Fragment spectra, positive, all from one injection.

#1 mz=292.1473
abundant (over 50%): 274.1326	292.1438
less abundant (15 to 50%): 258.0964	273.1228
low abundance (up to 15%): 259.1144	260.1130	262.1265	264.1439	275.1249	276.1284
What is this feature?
Ion C18H18N3O+, likely [M+H]+ of C18H17N3O; structure open. This scan alone may not settle the call. Retention time: 12.7 min.

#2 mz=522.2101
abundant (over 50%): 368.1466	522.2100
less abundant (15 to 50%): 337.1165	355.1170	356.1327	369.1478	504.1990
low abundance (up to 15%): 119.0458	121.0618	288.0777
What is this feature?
Precursor loses H2O to 504.1990. Ranked ion formulas (unconfirmed): C24H32N3O10+ 0.15. Retention time: 11.2 min.

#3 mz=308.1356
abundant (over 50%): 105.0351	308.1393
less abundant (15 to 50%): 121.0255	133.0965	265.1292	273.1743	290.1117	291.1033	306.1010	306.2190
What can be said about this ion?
Precursor loses HNCO to 265.1292. Retention time: 11.5 min.

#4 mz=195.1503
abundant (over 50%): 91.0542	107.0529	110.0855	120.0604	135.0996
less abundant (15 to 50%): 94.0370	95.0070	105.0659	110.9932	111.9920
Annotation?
Unknown. Retention time: 10.9 min.

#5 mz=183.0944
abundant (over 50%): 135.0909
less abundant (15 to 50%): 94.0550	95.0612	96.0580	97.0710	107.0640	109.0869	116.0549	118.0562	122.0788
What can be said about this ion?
Precursor loses CH4S to 135.0909. Low-mass fragments fit 122.0788 C4H12NO3+, 95.0612 C5H7N2+. Retention time: 11.9 min.

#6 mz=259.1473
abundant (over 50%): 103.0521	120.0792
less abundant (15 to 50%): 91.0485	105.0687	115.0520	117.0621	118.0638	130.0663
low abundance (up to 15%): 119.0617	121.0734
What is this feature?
Ranked ion formulas (unconfirmed): C12H23N2O2S+ 0.23. Retention time: 11.6 min.

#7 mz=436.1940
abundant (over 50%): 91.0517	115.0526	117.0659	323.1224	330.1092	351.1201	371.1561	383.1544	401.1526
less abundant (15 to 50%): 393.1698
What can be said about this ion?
Precursor loses H2O + NH3 to 401.1526. Retention time: 12.6 min.

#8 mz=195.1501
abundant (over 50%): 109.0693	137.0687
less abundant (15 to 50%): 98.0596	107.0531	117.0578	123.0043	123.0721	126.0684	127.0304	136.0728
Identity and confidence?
No annotation. Retention time: 12.1 min.

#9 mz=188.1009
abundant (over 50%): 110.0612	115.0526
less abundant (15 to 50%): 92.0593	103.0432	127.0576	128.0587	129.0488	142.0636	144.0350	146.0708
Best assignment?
Not annotated. Retention time: 12.5 min.

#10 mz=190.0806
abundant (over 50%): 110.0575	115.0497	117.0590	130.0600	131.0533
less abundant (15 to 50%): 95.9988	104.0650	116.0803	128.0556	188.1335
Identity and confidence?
Precursor loses C2H4O2 to 130.0600, C2H2O3 to 116.0803. Retention time: 12.8 min.

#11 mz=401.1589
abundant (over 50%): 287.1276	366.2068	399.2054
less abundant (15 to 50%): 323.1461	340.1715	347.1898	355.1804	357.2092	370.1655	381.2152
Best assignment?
Not annotated. Retention time: 12.0 min.

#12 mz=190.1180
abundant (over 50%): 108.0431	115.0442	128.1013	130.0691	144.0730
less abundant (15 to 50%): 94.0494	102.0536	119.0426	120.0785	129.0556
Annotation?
Low-mass fragments fit 102.0536 C4H8NO2+. Retention time: 10.2 min.

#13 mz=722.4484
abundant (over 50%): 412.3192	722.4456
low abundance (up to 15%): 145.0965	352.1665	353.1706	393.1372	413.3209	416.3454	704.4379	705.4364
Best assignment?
Not annotated. Retention time: 11.1 min.

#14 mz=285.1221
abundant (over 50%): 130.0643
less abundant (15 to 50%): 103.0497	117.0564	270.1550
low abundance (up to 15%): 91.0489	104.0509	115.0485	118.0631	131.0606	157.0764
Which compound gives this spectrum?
Tentative composition C16H17N2O3+. Retention time: 11.4 min.

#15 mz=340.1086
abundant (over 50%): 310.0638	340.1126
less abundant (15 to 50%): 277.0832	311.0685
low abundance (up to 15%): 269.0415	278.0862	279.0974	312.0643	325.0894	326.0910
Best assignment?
Ranked ion formulas (unconfirmed): C19H19NO3P+ 0.44. Retention time: 12.3 min.

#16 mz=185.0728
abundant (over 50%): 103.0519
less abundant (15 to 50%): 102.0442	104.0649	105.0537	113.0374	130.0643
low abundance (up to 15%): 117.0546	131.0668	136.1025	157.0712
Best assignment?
Ranked ion formulas (unconfirmed): C11H9N2O+ 0.23. Retention time: 11.7 min.

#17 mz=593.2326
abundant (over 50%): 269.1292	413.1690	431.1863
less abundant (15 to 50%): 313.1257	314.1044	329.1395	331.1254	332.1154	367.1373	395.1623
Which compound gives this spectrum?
Precursor loses C6H12O6 to 413.1690, C12H20O10 to 269.1292. Retention time: 11.0 min.

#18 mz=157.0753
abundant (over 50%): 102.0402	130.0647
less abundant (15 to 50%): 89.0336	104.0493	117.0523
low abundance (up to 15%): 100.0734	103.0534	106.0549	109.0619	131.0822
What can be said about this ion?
Precursor loses HCN to 130.0647. Ion C10H9N2+, likely [M+H]+ of C10H8N2; structure open. Much of the strong signal is not assigned to this ion. Retention time: 11.7 min.

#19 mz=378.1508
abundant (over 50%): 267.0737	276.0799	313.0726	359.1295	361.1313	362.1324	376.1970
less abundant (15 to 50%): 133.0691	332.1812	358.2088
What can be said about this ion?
Unknown. Retention time: 12.1 min.

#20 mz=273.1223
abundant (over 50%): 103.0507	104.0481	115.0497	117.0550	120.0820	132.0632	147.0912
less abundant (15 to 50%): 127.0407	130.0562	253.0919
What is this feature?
Low-mass fragments fit 132.0632 C5H10NO3+. Retention time: 10.4 min.

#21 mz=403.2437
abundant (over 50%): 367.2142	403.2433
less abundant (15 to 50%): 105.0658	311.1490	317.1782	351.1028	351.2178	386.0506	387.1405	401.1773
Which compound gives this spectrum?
Unassigned. Retention time: 12.5 min.

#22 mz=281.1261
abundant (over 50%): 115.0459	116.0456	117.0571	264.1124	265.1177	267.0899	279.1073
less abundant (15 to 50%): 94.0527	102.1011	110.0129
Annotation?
Low-mass fragments fit 102.1011 C4H12N3+. Retention time: 11.6 min.

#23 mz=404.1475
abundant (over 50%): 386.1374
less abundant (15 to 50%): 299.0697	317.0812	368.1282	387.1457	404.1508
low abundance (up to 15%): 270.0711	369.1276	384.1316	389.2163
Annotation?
Precursor loses H2O to 386.1374. Ranked ion formulas (unconfirmed): C17H27NO8P+ 0.26; C22H21F3NO3+ 0.10. Retention time: 11.0 min.

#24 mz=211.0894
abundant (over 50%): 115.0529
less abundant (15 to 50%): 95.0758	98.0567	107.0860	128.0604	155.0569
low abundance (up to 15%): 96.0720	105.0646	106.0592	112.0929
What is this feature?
Low-mass fragments fit 107.0860 C8H11+. Retention time: 11.3 min.

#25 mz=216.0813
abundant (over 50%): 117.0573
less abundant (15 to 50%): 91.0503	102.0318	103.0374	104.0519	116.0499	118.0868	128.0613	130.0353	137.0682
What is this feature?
Low-mass fragments fit 103.0374 C4H7O3+. Retention time: 11.8 min.

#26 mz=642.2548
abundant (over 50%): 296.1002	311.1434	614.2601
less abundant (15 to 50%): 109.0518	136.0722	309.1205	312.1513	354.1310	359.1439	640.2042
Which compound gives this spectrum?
Precursor loses CO to 614.2601. Ranked ion formulas (unconfirmed): C33H40NO12+ 0.23; C26H44NO17+ 0.11. Retention time: 12.1 min.

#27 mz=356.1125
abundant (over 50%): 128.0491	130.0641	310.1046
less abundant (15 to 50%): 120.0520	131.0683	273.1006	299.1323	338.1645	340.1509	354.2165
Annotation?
Precursor loses CH2O2 to 310.1046. Retention time: 12.5 min.

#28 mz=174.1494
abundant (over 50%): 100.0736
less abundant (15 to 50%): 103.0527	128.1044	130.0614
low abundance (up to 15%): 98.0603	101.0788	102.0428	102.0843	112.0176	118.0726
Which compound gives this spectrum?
Ion C9H20NO2+, likely [M+H]+ of C9H19NO2; structure open. Much of the strong signal is not assigned to this ion. Retention time: 10.6 min.

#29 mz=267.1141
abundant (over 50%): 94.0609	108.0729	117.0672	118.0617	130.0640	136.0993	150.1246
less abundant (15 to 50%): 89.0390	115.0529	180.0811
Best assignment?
Tentative composition C16H15N2O2+. Another ion of the same compound would help confirm this. Retention time: 11.7 min.

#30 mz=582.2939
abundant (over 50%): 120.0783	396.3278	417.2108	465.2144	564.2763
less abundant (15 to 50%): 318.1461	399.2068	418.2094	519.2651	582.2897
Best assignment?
Precursor loses H2O to 564.2763. Ranked ion formulas (unconfirmed): C29H44NO11+ 0.19. Retention time: 12.7 min.

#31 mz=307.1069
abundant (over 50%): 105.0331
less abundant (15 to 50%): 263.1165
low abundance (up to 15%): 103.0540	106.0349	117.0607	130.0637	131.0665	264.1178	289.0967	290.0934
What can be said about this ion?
Precursor loses CO2 to 263.1165. [M+H]+ of C18H14N2O3; a weak lead is 2-benzamido-3-(1H-indol-3-yl)prop-2-enoic acid, O=C(O)C(=Cc1c[nH]c2ccccc12)NC(=O)c1ccccc1 or something close to it. Retention time: 12.2 min.
Chance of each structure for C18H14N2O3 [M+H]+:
2-benzamido-3-(1H-indol-3-yl)prop-2-enoic acid, O=C(O)C(=Cc1c[nH]c2ccccc12)NC(=O)c1ccccc1, p=45%
none of these, p=55%

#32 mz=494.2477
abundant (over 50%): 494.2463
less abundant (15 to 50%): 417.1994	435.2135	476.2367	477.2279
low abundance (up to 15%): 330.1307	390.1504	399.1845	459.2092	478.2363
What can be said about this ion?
Precursor loses H2O to 476.2367, H2O + NH3 to 459.2092. Retention time: 10.4 min.

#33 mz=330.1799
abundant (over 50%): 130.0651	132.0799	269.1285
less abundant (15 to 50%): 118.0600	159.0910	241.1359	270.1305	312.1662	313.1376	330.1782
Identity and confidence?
Precursor loses H2O to 312.1662. Tentative composition C18H24N3O3+. Retention time: 11.2 min.

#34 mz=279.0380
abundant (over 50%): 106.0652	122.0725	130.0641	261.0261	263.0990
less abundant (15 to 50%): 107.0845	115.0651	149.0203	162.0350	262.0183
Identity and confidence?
Precursor loses H2O to 261.0261. Retention time: 11.9 min.

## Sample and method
Species: Bacteria (unidentified marine isolate)
MS platform: micrOTOF-Q II
Study design: Marine bacteria isolates were grown in A1 liquid medium and extracted with ethyl acetate for molecular networking. Isolates are annotated with insecticidal and cytotoxic activity and origin.
Run details: insecticidal activity class: C; material: bacterial culture extract; method: C18 reverse phase, ESI positive, micrOTOF-Q II; extract: ethyl acetate; medium: A1 liquid medium
Data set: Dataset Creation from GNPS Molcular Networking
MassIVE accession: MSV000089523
